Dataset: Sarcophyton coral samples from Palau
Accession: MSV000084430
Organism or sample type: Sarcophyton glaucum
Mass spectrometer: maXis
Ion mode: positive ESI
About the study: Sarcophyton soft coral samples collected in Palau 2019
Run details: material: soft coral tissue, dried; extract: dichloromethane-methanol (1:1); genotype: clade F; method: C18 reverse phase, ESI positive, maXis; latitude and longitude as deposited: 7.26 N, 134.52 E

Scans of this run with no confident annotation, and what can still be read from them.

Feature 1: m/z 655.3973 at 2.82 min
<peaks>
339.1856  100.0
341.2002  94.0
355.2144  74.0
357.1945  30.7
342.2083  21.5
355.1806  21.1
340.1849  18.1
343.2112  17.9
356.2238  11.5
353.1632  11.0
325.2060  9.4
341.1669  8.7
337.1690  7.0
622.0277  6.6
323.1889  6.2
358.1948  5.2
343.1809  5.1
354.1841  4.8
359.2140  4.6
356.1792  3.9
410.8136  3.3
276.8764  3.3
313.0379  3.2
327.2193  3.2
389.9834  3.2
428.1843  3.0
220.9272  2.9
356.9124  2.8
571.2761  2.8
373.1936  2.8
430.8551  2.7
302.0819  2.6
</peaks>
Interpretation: Best ion formula, uncertain: C40H56NaO6+. Some main peaks are unassigned, so the spectrum may be mixed.

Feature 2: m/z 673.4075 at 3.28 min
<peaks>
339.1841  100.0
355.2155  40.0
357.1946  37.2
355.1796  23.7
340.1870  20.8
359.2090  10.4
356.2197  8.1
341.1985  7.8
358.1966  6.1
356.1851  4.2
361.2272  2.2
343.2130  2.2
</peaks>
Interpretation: Best ion formula, uncertain: C40H58NaO7+. Another ion of the same compound would help confirm this. Some main peaks are unassigned, so the spectrum may be mixed.

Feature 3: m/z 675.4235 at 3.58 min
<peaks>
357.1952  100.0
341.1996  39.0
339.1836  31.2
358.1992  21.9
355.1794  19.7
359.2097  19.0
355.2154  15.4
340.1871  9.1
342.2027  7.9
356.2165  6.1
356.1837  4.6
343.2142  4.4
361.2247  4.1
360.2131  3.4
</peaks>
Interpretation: Candidate ion formulas, none certain: C37H59N2O9+, score 0.09.

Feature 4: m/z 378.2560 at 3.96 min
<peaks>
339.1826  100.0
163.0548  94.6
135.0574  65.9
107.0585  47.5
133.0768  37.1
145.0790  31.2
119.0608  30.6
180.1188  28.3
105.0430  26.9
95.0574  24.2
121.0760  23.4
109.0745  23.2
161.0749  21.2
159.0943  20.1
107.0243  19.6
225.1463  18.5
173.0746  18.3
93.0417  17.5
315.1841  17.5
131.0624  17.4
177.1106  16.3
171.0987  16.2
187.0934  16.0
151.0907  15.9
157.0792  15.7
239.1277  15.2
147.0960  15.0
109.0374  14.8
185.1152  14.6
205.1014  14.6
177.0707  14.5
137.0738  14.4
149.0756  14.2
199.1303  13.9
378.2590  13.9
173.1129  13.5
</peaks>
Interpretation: Low-mass fragments fit 163.0548 C13H7+, 121.0760 C7H9N2+, 119.0608 C7H7N2+.

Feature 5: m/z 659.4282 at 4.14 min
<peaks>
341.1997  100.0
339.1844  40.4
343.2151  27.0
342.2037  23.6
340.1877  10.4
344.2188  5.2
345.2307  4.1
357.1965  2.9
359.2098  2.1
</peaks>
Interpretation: Candidate ion formulas, none certain: C37H59N2O8+, score 0.30.

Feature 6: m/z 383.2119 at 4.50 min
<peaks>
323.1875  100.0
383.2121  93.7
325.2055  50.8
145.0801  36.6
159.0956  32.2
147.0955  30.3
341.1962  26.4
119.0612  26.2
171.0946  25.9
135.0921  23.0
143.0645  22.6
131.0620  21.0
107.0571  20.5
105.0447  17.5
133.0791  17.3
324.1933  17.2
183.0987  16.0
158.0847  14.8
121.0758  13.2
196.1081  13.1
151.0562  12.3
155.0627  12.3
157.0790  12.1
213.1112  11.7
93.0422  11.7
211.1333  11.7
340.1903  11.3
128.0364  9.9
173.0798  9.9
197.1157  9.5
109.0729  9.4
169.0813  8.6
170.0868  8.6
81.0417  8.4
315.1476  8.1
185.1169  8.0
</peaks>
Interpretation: Low-mass fragments fit 135.0921 C8H11N2+, 121.0758 C7H9N2+, 105.0447 C6H5N2+.

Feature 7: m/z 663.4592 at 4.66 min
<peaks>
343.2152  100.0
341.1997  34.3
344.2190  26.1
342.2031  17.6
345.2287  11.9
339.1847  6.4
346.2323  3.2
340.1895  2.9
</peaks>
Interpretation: Candidate ion formulas, none certain: C37H63N2O8+, score 0.39.

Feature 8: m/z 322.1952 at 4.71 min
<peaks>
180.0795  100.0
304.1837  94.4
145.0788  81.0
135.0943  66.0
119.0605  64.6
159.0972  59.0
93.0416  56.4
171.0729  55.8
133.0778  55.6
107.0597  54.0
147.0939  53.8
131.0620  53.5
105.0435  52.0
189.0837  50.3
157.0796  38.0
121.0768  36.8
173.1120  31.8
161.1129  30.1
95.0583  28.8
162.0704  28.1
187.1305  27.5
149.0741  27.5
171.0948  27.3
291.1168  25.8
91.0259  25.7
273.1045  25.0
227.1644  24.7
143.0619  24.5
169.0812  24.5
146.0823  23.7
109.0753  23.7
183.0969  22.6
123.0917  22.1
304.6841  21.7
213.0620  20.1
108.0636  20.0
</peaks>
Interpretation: Precursor loses H2O to 304.1837. Low-mass fragments fit 123.0917 C7H11N2+, 119.0605 C7H7N2+.

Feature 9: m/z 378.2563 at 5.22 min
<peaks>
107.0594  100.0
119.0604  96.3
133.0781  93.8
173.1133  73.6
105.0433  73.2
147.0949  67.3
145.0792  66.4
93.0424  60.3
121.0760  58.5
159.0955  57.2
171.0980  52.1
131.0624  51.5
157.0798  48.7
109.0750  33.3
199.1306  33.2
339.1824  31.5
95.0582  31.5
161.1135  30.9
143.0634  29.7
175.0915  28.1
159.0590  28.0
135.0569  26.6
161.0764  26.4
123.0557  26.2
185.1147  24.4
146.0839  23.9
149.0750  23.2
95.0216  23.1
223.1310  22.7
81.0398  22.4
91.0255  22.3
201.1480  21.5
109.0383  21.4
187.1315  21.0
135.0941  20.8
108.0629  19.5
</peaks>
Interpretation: Low-mass fragments fit 123.0557 C6H7N2O+, 121.0760 C7H9N2+, 119.0604 C7H7N2+.

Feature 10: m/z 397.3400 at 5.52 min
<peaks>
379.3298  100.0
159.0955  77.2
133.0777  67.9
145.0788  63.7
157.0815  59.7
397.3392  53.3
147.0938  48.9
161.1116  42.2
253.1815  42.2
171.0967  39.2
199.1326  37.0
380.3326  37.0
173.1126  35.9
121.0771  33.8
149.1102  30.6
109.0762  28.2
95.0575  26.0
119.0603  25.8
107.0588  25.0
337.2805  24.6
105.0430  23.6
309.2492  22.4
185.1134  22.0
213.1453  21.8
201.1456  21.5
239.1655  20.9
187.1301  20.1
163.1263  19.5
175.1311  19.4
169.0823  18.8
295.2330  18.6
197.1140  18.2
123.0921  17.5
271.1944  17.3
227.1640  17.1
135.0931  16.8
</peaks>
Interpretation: Precursor loses H2O to 379.3298. Low-mass fragments fit 123.0921 C7H11N2+, 119.0603 C7H7N2+, 109.0762 C6H9N2+.

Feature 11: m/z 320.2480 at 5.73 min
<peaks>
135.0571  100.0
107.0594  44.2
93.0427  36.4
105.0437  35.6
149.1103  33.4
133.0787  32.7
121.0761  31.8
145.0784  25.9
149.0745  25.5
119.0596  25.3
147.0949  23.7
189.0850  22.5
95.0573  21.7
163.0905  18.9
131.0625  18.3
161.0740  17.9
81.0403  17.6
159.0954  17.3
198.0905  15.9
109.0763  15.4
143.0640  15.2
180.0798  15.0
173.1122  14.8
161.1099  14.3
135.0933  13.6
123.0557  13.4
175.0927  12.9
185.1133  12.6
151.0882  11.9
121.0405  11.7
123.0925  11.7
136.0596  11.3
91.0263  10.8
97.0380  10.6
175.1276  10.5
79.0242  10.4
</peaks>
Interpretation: Low-mass fragments fit 109.0763 C6H9N2+.

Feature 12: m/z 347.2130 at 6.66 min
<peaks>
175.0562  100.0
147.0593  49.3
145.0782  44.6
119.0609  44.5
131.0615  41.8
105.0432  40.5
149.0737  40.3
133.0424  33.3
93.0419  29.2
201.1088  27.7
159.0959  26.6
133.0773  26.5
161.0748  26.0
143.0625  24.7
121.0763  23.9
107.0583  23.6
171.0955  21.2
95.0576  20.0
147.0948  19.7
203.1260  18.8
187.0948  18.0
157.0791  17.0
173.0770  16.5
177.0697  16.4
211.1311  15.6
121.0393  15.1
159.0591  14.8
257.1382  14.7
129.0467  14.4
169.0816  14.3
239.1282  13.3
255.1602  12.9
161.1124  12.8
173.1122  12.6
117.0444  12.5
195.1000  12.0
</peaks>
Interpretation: Low-mass fragments fit 121.0763 C7H9N2+, 119.0609 C7H7N2+, 117.0444 C7H5N2+.

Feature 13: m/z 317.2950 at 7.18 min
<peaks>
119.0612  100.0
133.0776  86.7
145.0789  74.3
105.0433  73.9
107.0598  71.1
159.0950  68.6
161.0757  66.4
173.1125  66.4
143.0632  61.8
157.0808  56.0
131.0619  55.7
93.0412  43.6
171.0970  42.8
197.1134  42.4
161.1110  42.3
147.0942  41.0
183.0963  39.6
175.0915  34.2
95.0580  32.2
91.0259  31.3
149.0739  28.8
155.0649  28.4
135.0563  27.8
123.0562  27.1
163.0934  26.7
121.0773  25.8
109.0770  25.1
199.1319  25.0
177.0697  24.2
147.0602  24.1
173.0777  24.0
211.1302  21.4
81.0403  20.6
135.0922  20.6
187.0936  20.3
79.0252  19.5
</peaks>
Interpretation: Low-mass fragments fit 135.0922 C8H11N2+, 107.0598 C6H7N2+.

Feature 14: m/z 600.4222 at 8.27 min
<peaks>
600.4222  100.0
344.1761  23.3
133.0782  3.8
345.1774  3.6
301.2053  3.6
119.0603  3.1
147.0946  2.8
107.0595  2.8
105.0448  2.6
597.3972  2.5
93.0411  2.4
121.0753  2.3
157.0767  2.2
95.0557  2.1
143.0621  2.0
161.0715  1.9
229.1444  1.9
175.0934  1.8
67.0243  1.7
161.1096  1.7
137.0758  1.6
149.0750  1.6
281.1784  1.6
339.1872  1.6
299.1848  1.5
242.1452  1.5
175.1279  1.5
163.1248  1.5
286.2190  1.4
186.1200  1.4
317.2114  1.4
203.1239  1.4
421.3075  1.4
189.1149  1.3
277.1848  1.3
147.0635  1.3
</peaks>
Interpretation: Low-mass fragments fit 119.0603 C7H7N2+, 105.0448 C6H5N2+.

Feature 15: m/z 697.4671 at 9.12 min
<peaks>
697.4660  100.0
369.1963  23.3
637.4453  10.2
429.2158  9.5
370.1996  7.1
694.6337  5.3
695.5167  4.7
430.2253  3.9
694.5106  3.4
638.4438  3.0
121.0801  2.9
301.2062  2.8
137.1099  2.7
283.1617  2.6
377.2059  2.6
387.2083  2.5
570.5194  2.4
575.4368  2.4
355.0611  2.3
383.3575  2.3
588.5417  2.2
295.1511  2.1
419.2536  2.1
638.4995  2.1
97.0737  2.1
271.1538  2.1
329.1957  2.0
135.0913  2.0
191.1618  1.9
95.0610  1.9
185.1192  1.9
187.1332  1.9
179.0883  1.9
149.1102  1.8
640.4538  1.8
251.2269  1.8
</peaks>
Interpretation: Precursor loses C2H4O2 to 637.4453. Low-mass fragments fit 135.0913 C8H11N2+, 95.0610 C5H7N2+.

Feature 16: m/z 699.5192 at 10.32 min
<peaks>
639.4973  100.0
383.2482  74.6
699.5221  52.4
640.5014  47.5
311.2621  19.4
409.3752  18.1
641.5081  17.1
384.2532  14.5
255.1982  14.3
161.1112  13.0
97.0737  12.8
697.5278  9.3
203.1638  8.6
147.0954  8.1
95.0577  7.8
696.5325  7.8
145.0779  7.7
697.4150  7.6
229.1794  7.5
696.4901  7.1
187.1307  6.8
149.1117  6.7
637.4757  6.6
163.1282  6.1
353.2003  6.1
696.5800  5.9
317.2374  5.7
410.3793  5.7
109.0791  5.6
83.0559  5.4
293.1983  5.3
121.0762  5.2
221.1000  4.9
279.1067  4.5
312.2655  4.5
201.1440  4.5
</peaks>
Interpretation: Precursor loses C2H4O2 to 639.4973. Low-mass fragments fit 121.0762 C7H9N2+.
